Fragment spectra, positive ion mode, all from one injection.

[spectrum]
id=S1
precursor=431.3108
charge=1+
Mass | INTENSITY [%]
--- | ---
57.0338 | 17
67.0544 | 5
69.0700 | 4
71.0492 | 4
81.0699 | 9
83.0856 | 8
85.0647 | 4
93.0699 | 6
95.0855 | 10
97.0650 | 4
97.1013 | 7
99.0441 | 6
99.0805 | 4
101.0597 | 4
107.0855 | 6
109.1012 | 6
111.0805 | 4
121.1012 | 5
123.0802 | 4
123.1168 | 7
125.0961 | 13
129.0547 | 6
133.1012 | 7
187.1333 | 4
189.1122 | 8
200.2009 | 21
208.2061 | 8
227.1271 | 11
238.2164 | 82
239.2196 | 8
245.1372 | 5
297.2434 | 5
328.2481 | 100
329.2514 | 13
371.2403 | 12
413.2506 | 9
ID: Fragments with one fitting formula: 133.1012 C10H13+, 129.0547 C6H9O3+, 125.0961 C8H13O+, 123.1168 C9H15+, 109.1012 C8H13+, 107.0855 C8H11+, 99.0441 C5H7O2+, 97.1013 C7H13+, 95.0855 C7H11+, 93.0699 C7H9+, 83.0856 C6H11+, 81.0699 C6H9+, 67.0544 C5H7+, 57.0338 C3H5O+. Candidate ion formulas, none certain: C22H43N2O6+ (score 0.37, explains 83%). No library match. It comes off at 5.3 min.

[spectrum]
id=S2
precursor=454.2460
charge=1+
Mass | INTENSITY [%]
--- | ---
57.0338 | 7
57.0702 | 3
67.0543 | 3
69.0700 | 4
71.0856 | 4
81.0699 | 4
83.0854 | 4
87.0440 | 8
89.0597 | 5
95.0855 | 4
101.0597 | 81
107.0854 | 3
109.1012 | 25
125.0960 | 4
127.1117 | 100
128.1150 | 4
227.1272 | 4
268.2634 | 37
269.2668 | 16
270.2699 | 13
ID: Fragments with one fitting formula: 127.1117 C8H15O+, 109.1012 C8H13+, 101.0597 C5H9O2+, 89.0597 C4H9O2+, 87.0440 C4H7O2+, 57.0338 C3H5O+. Candidate ion formulas, none certain: C20H40NO8S+ (score 0.45, explains 86%). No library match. It comes off at 5.7 min.

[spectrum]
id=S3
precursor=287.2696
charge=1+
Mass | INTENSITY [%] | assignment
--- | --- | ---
55.0546 | 4 | 
67.0543 | 8 | C5H7+
69.0335 | 5 | C4H5O+
69.0699 | 15 | C5H9+
71.0491 | 5 | C4H7O+
81.0699 | 14 | C6H9+
83.0855 | 5 | C6H11+
85.0647 | 5 | C5H9O+
93.0698 | 6 | C7H9+
95.0855 | 11 | C7H11+
97.1011 | 4 | C7H13+
99.0440 | 12 | C5H7O2+
99.0803 | 4 | 
101.0597 | 6 | C5H9O2+
107.0855 | 5 | C8H11+
109.1011 | 7 | C8H13+
111.0440 | 7 | C6H7O2+
111.0803 | 4 | 
113.0596 | 72 | C6H9O2+
119.0855 | 4 | C9H11+
121.1012 | 6 | C9H13+
123.1167 | 7 | C9H15+
129.0546 | 6 | 
133.1012 | 4 | C10H13+
139.1115 | 5 | C9H15O+
147.0650 | 4 | 
158.1902 | 10 | C10H24N+
159.1169 | 4 | 
226.2164 | 100 | C14H28NO+ (C2H7NO lost)
227.2197 | 8 | 
251.2008 | 8 | 
253.1800 | 5 | 
269.1172 | 7 | 
269.1529 | 14 | 
270.2426 | 14 | C16H32NO2+ (NH3 lost)
287.2692 | 37 | C16H35N2O2+ precursor
ID: C16H35N2O2+; most likely C16H34N2O2 as [M+H]+. No structure assigned. It comes off at 5.0 min.

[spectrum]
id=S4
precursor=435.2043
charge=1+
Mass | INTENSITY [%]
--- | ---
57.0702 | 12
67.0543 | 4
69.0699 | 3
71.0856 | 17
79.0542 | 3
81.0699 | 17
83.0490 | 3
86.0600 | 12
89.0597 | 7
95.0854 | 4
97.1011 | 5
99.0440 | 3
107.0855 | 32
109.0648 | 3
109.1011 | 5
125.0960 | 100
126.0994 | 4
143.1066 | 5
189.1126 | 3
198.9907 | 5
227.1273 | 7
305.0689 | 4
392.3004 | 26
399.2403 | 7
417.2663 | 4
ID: Fragments with one fitting formula: 125.0960 C8H13O+, 109.1011 C8H13+, 107.0855 C8H11+, 97.1011 C7H13+, 89.0597 C4H9O2+, 86.0600 C4H8NO+, 81.0699 C6H9+, 71.0856 C5H11+, 57.0702 C4H9+. Candidate ion formulas, none certain: C23H32ClN2O4+ (score 0.10, explains 82%). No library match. It comes off at 5.3 min.

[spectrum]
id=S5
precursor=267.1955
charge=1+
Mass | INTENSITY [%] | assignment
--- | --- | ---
59.0494 | 49 | C3H7O+
71.0492 | 37 | C4H7O+
71.0856 | 39 | C5H11+
81.0699 | 71 | C6H9+
85.0648 | 62 | C5H9O+
93.0699 | 51 | C7H9+
95.0855 | 85 | C7H11+
97.0648 | 45 | C6H9O+
99.0440 | 76 | C5H7O2+
99.0804 | 59 | C6H11O+
105.0699 | 38 | C8H9+
107.0855 | 67 | C8H11+
109.0648 | 41 | C7H9O+
109.1012 | 66 | C8H13+
111.0805 | 50 | C7H11O+
119.0854 | 53 | C9H11+
121.1012 | 67 | C9H13+
123.0804 | 45 | C8H11O+
125.0961 | 39 | C8H13O+
133.1012 | 44 | C10H13+
135.1168 | 36 | C10H15+
145.1011 | 60 | C11H13+
147.1168 | 82 | C11H15+
149.0960 | 36 | C10H13O+
151.1117 | 38 | C10H15O+
159.1167 | 48 | 
163.1116 | 35 | C11H15O+
189.1272 | 37 | C13H17O+ (C3H10O2 lost)
191.1066 | 39 | 
209.1170 | 75 | C12H17O3+ (C4H10 lost)
213.1634 | 35 | C16H21+ (3 H2O lost)
231.1381 | 85 | 
231.1735 | 46 | C16H23O+ (2 H2O lost)
249.1484 | 100 | 
249.1846 | 98 | C16H25O2+ (H2O lost)
267.1958 | 90 | C16H27O3+ precursor
ID: Composition C16H27O3+; not identified further. It comes off at 4.9 min.

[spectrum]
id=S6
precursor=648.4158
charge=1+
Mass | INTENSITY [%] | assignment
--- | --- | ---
73.0648 | 8 | C4H9O+
85.0647 | 26 | C5H9O+
87.0440 | 56 | C4H7O2+
89.0596 | 100 | C4H9O2+
117.0909 | 9 | C6H13O2+
129.0908 | 33 | C7H13O2+
131.0701 | 6 | C6H11O3+
133.0858 | 64 | C6H13O3+
173.1170 | 17 | C9H17O3+
175.0965 | 3 | 
177.1119 | 21 | C8H17O4+
221.1380 | 3 | 
631.3889 | 5 | C29H59O14+ (NH3 lost)
648.4207 | 6 | C29H62NO14+ precursor
ID: Tentatively C=CCOCCOCCOCCOCCOCCOCCOCCOCCOCCOCCOCCOCCOCCO (C29H58O14, [M+NH4]+). It comes off at 4.0 min.
Ranked candidates for C29H58O14 [M+NH4]+: C=CCOCCOCCOCCOCCOCCOCCOCCOCCOCCOCCOCCOCCOCCO: 0.50 | C=C(C)OCCOCCOCCOCCOCCOCCOCCOCCOCCOCCOCCOCCOCCO (in silico): 0.03 | not listed: 0.47

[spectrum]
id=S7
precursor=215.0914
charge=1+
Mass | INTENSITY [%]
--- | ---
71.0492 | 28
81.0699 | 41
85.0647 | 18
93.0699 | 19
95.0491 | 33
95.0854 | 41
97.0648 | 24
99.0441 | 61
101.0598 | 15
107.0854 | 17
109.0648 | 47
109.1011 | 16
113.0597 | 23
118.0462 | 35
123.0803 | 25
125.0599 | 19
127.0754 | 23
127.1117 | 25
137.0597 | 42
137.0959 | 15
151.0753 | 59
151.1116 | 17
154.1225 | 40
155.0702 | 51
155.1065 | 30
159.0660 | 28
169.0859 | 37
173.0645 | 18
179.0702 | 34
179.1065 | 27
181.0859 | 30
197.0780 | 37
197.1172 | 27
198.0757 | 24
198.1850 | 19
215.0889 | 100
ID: Mass differences fit 2 H2O to 179.0702, CH2O2 to 169.0859, C2H4O2 to 155.0702, CH2O2 + H2O to 151.0753. Fragments with one fitting formula: 155.1065 C9H15O2+, 155.0702 C8H11O3+, 137.0959 C9H13O+, 127.1117 C8H15O+, 127.0754 C7H11O2+, 125.0599 C7H9O2+, 123.0803 C8H11O+, 113.0597 C6H9O2+, 109.1011 C8H13+, 109.0648 C7H9O+, 107.0854 C8H11+, 101.0598 C5H9O2+, 99.0441 C5H7O2+, 97.0648 C6H9O+, 95.0854 C7H11+, 95.0491 C6H7O+, 93.0699 C7H9+, 85.0647 C5H9O+, 81.0699 C6H9+, 71.0492 C4H7O+. No formula scored well. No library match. It comes off at 0.7 min.

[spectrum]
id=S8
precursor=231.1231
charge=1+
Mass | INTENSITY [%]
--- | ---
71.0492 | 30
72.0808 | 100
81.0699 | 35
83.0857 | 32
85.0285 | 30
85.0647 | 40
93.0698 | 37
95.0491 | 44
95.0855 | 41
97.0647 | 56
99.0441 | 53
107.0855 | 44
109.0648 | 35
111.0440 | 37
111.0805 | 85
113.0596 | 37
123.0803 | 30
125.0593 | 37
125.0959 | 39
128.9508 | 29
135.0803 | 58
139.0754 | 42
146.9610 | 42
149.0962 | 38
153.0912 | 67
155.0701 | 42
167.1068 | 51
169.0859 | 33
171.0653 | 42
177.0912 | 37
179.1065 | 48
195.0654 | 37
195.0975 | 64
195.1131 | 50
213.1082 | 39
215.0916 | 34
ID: Mass differences fit 3 H2O to 177.0912, CH2O2 + H2O to 167.1068, C6H10O4 to 85.0647. Fragments with one fitting formula: 171.0653 C8H11O4+, 155.0701 C8H11O3+, 153.0912 C9H13O2+, 125.0959 C8H13O+, 125.0593 C7H9O2+, 123.0803 C8H11O+, 113.0596 C6H9O2+, 111.0805 C7H11O+, 111.0440 C6H7O2+, 109.0648 C7H9O+, 107.0855 C8H11+, 99.0441 C5H7O2+, 97.0647 C6H9O+, 95.0855 C7H11+, 95.0491 C6H7O+, 93.0698 C7H9+, 85.0647 C5H9O+, 85.0285 C4H5O2+, 83.0857 C6H11+, 81.0699 C6H9+, 72.0808 C4H10N+, 71.0492 C4H7O+. No formula scored well. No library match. It comes off at 1.2 min.

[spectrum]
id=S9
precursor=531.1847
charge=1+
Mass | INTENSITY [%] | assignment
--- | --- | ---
317.0842 | 1 | C11H18NaO9+
318.0882 | 1 | 
531.1841 | 100 | C25H32NaO11+ precursor
ID: Ion formula probably C25H32NaO11+. This scan alone may not settle the call. It comes off at 2.4 min.

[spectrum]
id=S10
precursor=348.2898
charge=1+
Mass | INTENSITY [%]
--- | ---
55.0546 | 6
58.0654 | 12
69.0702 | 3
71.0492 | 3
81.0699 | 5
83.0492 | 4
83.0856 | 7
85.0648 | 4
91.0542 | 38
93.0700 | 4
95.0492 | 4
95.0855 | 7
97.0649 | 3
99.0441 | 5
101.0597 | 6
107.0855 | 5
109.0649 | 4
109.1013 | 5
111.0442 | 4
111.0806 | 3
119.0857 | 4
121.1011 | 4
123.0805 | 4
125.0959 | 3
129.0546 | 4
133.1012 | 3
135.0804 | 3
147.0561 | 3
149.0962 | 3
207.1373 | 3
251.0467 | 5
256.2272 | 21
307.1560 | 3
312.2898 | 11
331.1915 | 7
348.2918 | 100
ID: Candidate ion formulas, none certain: C22H38NO2+ (score 0.81, explains 87%). The first would be C22H37NO2 as [M+H]+. Under C22H38NO2+: peaks explained: 256.2272 C15H30NO2+, 207.1373 C13H19O2+, 149.0962 C10H13O+, 135.0804 C9H11O+, 133.1012 C10H13+, 125.0959 C8H13O+, 123.0805 C8H11O+, 121.1011 C9H13+, 119.0857 C9H11+, 111.0806 C7H11O+, 111.0442 C6H7O2+, 109.1013 C8H13+, 109.0649 C7H9O+, 107.0855 C8H11+, 101.0597 C5H9O2+, 99.0441 C5H7O2+, 97.0649 C6H9O+, 95.0855 C7H11+, 95.0492 C6H7O+, 93.0700 C7H9+, 91.0542 C7H7+, 85.0648 C5H9O+, 83.0856 C6H11+, 83.0492 C5H7O+, 81.0699 C6H9+, 71.0492 C4H7O+, 69.0702 C5H9+, 58.0654 C3H8N+, 55.0546 C4H7+. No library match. It comes off at 4.9 min.

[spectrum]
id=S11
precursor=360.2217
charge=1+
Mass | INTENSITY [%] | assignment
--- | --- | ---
72.0808 | 4 | 
73.0285 | 6 | C3H5O2+
73.0649 | 5 | C4H9O+
85.0284 | 4 | 
86.0964 | 4 | 
87.0441 | 100 | C4H7O2+
89.0598 | 14 | C4H9O2+
105.0335 | 5 | C7H5O+
113.0596 | 7 | C6H9O2+
116.1072 | 6 | 
131.0703 | 26 | C6H11O3+
133.0861 | 6 | C6H13O3+
146.0985 | 4 | 
153.0537 | 3 | 
163.0752 | 17 | C10H11O2+
175.0968 | 7 | C8H15O4+
181.0496 | 38 | C9H9O4+
185.0811 | 14 | C9H13O4+
208.0965 | 9 | 
216.1226 | 4 | 
219.1221 | 16 | 
307.1759 | 9 | C14H27O7+ (2 H2O + NH3 lost)
314.1602 | 4 | 
ID: Ion formula probably C14H34NO9+. It comes off at 1.9 min.

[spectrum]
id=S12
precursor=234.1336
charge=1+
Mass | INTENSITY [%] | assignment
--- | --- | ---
57.0702 | 13 | C4H9+
69.0700 | 13 | C5H9+
81.0700 | 19 | C6H9+
91.0541 | 36 | C7H7+
95.0491 | 14 | C6H7O+
95.0857 | 16 | C7H11+
97.0646 | 20 | C6H9O+
99.0442 | 26 | C5H7O2+
100.0756 | 18 | C5H10NO+
101.0598 | 13 | C5H9O2+
105.0697 | 13 | C8H9+
107.0855 | 15 | C8H11+
109.0647 | 14 | C7H9O+
111.0805 | 22 | C7H11O+
113.9636 | 100 | 
123.0805 | 13 | C8H11O+
127.0753 | 12 | C7H11O2+
131.9743 | 83 | 
135.0806 | 18 | C9H11O+ (CH9NO4 lost)
139.0753 | 35 | C8H11O2+ (C2H9NO3 lost)
143.0702 | 13 | C7H11O3+ (C3H9NO2 lost)
153.0910 | 37 | C9H13O2+ (CH7NO3 lost)
154.9902 | 12 | 
157.0860 | 47 | C8H13O3+ (C2H7NO2 lost)
171.1016 | 12 | C9H15O3+ (CH5NO2 lost)
179.1064 | 15 | 
181.0857 | 22 | C10H13O3+ (2 H2O + NH3 lost)
189.0916 | 11 | 
192.0806 | 11 | 
193.1312 | 11 | 
193.9307 | 27 | 
199.0963 | 67 | C10H15O4+ (H2O + NH3 lost)
211.0544 | 15 | 
211.9318 | 24 | 
211.9390 | 22 | 
217.1048 | 26 | 
ID: Ion formula probably C10H20NO5+. It comes off at 1.4 min.

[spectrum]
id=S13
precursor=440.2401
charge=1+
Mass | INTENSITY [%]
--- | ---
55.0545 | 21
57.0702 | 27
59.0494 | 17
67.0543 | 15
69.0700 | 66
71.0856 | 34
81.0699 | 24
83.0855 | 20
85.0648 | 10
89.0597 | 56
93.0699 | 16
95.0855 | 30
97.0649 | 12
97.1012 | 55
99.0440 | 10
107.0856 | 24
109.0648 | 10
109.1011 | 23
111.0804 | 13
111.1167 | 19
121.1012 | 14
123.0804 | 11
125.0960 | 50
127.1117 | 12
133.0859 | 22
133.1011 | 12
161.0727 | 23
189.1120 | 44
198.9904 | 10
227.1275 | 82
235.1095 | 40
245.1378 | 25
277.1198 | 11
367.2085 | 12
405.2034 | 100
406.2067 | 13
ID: Mass differences fit H2O + NH3 to 405.2034. Fragments with one fitting formula: 133.1011 C10H13+, 133.0859 C6H13O3+, 127.1117 C8H15O+, 125.0960 C8H13O+, 123.0804 C8H11O+, 121.1012 C9H13+, 111.1167 C8H15+, 111.0804 C7H11O+, 109.1011 C8H13+, 109.0648 C7H9O+, 107.0856 C8H11+, 99.0440 C5H7O2+, 97.1012 C7H13+, 97.0649 C6H9O+, 95.0855 C7H11+, 93.0699 C7H9+, 89.0597 C4H9O2+, 85.0648 C5H9O+, 83.0855 C6H11+, 81.0699 C6H9+, 71.0856 C5H11+, 69.0700 C5H9+, 67.0543 C5H7+, 59.0494 C3H7O+, 57.0702 C4H9+, 55.0545 C4H7+. Candidate ion formulas, none certain: C19H39NO8P+ (score 0.19, explains 100%). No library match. It comes off at 5.9 min.

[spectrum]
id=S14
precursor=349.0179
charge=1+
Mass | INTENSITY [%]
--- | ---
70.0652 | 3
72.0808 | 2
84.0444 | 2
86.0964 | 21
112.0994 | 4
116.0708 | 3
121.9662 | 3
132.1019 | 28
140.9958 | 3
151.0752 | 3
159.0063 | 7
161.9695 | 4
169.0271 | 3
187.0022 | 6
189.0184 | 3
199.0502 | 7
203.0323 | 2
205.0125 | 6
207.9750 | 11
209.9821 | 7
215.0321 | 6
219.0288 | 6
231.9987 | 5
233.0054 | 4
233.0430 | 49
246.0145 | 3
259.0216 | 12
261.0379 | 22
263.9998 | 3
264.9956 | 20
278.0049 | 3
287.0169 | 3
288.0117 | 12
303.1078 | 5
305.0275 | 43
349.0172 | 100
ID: Mass differences fit CO2 to 305.0275. Fragments with one fitting formula: 132.1019 C6H14NO2+, 116.0708 C5H10NO2+, 86.0964 C5H12N+, 70.0652 C4H8N+. No formula scored well. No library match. It comes off at 0.4 min.

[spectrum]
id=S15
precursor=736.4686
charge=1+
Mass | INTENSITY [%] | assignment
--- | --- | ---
67.0544 | 4 | 
73.0284 | 4 | 
73.0648 | 10 | C4H9O+
83.0491 | 3 | 
85.0648 | 28 | C5H9O+
87.0440 | 60 | C4H7O2+
89.0596 | 100 | C4H9O2+
107.0702 | 3 | 
117.0910 | 11 | C6H13O2+
121.0647 | 4 | C8H9O+
129.0909 | 33 | C7H13O2+
131.0703 | 6 | C6H11O3+
133.0858 | 65 | C6H13O3+
139.0752 | 5 | C8H11O2+
173.1172 | 16 | C9H17O3+
175.0966 | 4 | 
177.1120 | 20 | C8H17O4+
221.1378 | 4 | 
719.4451 | 4 | 
ID: Ion formula probably C33H70NO16+. It comes off at 4.1 min.
Ranked candidates for C33H66O16 [M+NH4]+: C=CCOCCOCCOCCOCCOCCOCCOCCOCCOCCOCCOCCOCCOCCOCCOCCO: 0.27 | C=C(C)OCCOCCOCCOCCOCCOCCOCCOCCOCCOCCOCCOCCOCCOCCOCCO (in silico): 0.03 | not listed: 0.70

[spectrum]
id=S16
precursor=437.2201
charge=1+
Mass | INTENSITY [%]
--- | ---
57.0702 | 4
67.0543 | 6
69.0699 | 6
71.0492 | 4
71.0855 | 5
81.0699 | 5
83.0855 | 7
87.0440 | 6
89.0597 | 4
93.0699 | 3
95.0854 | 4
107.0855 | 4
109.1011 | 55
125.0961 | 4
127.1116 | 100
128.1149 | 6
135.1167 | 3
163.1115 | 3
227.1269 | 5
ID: Fragments with one fitting formula: 127.1116 C8H15O+, 109.1011 C8H13+, 87.0440 C4H7O2+, 83.0855 C6H11+, 69.0699 C5H9+, 67.0543 C5H7+. Candidate ion formulas, none certain: C20H37O8S+ (score 0.16, explains 93%). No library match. It comes off at 5.6 min.

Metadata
Source given for the study: built environment
Instrument: Q Exactive
Study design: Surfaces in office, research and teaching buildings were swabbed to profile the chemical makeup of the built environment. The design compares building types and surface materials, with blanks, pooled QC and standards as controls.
Surface location: building_door_handle
Material: metal surface swab
Setting: teaching building
Extract: 50% ethanol
Method: C18 positive ESI Q Exactive Plus
Dataset: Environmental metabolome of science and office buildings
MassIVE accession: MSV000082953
